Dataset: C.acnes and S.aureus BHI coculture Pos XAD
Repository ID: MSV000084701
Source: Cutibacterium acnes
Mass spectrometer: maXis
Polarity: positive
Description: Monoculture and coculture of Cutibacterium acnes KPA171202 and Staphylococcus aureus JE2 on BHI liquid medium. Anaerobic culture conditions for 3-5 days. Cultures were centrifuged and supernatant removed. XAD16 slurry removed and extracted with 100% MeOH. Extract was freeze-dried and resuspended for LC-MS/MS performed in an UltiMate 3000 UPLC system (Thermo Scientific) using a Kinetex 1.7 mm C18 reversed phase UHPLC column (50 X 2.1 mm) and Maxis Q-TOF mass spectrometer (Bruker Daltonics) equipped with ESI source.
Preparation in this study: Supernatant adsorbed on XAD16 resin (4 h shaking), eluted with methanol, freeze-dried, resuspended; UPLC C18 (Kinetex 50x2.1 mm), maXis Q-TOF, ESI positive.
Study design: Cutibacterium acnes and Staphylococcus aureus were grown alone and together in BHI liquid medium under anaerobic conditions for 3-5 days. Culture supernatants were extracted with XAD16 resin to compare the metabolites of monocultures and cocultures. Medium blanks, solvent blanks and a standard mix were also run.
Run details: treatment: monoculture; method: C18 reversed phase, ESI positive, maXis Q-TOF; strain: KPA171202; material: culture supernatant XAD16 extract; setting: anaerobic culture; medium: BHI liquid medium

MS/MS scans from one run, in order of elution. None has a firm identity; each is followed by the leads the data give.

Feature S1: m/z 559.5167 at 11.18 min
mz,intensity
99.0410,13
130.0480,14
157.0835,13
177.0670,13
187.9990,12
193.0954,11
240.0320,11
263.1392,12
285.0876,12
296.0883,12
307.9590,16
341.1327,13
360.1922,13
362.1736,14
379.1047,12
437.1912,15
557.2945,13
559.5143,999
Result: Ion formula C34H68N2NaO2+; adduct and structure open. This ion alone may not settle the call.

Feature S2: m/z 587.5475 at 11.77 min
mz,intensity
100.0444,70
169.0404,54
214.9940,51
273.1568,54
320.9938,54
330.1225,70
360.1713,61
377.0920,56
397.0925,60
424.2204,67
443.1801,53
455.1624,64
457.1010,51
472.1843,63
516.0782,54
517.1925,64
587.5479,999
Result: Tentative composition C36H72N2NaO2+. This ion alone may not settle the call.

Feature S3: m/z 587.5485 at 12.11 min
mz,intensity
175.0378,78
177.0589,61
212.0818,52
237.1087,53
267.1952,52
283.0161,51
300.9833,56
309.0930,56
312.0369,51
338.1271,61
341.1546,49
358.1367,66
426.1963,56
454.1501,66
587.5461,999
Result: Tentative composition C36H72N2NaO2+. This ion alone may not settle the call.

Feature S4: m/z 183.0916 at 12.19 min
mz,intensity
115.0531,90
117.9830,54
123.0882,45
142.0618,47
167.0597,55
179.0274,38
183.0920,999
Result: Ion formula C12H11N2+; adduct and structure open.

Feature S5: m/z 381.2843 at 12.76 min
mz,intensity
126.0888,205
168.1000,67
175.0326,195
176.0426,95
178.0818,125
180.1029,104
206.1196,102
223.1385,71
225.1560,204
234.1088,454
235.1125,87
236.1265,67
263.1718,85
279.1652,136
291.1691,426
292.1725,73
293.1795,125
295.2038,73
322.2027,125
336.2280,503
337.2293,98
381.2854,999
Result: Neutral losses: C2H7N to 336.2280. Formula: undetermined. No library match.

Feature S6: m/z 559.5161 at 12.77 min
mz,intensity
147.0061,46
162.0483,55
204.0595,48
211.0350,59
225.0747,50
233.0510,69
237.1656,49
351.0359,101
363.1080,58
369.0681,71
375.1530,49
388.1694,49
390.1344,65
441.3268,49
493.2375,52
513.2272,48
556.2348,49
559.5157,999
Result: Tentative composition C34H68N2NaO2+. This ion alone may not settle the call.

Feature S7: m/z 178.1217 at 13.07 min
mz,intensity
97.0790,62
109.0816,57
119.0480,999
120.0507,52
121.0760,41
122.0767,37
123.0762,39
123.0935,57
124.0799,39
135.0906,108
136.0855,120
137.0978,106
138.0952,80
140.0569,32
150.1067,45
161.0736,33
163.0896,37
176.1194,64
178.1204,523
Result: Neutral losses: C3H9N to 119.0480. Low-mass fragments fit 135.0906 C8H11N2+. Formula candidates: C11H16NO+ (19% of fragment height). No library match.

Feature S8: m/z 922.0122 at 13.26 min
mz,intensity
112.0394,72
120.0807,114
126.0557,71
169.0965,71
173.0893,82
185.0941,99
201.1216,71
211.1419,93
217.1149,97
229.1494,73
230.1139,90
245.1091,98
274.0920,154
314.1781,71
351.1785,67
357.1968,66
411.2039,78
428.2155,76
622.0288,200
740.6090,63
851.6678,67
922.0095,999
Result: Low-mass fragments fit 126.0557 C6H8NO2+, 120.0807 C8H10N+, 112.0394 C5H6NO2+. Often a marker: 120.0807 (phenylalanine immonium); isomers are possible. Formula: undetermined. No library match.

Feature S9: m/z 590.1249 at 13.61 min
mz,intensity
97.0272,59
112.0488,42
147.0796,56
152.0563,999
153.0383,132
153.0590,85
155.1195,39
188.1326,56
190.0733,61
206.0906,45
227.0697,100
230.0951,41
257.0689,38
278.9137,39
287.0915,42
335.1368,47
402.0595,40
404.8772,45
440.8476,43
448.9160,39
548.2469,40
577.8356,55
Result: [M+H]+ of C19H24N7O13P; a weak lead is Nc1nc2c(ncn2C2OC(COP(=O)(O)OCC3OC(n4ccc(=O)[nH]c4=O)C(O)C3O)C(O)C2O)c(=O)[nH]1 or something close to it. Class: Purine nucleotides. Confidence 0.51.
Structure candidates for C19H24N7O13P [M+H]+, most likely first: Nc1nc2c(ncn2C2OC(CO)C(OP(=O)(O)OCC3OC(n4ccc(=O)[nH]c4=O)C(O)C3O)C2O)c(=O)[nH]1 (0.10); N=c1nc(O)c2ncn(C3OC(COP(=O)(O)OC4C(O)C(CO)OC4n4ccc(O)nc4=O)C(O)C3O)c2[nH]1 (0.06); Nc1nc2c(ncn2C2OC(COP(=O)(O)OC3C(CO)OC(n4ccc(=O)[nH]c4=O)C3O)C(O)C2O)c(=O)[nH]1 (0.05); Nc1nc2c(ncn2C2OC(COP(=O)(O)OCC3OC(n4ccc(=O)[nH]c4=O)C(O)C3O)C(O)C2O)c(=O)[nH]1 (0.04); none of these (0.75)
Assigned peaks: 152.0563: C5H6N5O+; 153.0383: C4H9O6+
